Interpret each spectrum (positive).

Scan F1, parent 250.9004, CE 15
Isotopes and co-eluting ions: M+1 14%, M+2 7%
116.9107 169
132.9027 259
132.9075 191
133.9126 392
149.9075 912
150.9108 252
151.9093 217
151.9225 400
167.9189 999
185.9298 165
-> Reads as inorganic or metal-containing ion. A better scan would help confirm this. RT 867 s.

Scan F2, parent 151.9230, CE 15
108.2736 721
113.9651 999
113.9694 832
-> Reads as inorganic or metal-containing ion. A better scan would help confirm this. RT 868 s.

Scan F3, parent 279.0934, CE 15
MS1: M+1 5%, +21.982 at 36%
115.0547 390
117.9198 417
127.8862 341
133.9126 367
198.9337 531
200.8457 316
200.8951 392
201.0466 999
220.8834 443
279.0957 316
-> Best ion formula, uncertain: C18H16OP+. A better scan would help confirm this. Much of the strong signal is not assigned to this ion. RT 884 s.

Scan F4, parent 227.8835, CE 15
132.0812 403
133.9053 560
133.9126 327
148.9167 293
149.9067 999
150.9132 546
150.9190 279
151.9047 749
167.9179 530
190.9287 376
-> Reads as inorganic or metal-containing ion. A better scan would help confirm this. The spectrum may be mixed. RT 885 s.

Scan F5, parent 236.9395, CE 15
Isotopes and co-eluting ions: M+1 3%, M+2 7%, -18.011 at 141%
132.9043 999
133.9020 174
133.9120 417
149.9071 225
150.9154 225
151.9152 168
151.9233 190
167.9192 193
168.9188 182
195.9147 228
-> Reads as inorganic or metal-containing ion. A better scan would help confirm this. RT 889 s.

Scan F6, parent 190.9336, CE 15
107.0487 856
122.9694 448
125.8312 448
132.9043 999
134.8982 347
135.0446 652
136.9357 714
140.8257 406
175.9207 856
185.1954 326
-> Reads as inorganic or metal-containing ion. A better scan would help confirm this. RT 894 s.

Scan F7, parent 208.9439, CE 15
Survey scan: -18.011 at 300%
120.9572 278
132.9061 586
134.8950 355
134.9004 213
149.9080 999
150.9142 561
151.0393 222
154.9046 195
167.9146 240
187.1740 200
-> Reads as inorganic or metal-containing ion. A better scan would help confirm this. RT 897 s.

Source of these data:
Acquired on: Waters SYNAPT G2-S
